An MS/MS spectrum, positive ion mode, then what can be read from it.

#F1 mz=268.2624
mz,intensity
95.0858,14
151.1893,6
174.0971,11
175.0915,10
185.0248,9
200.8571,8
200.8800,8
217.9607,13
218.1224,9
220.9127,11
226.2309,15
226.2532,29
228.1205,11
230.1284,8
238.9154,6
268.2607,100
Ion formula probably C17H34NO+. A better scan would help confirm this. RT 751 s.

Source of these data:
Source: Citrus sinensis
MS platform: maXis 4G
Preparation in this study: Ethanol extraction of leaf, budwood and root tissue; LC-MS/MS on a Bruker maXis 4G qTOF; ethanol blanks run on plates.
Material: Leaf
Genotype: rootstock Sour Orange
Disease rating: 1.5
Health: Survivor
Strain: Parson Brown scion
Extract: ethanol
Setting: orchard grove
Project: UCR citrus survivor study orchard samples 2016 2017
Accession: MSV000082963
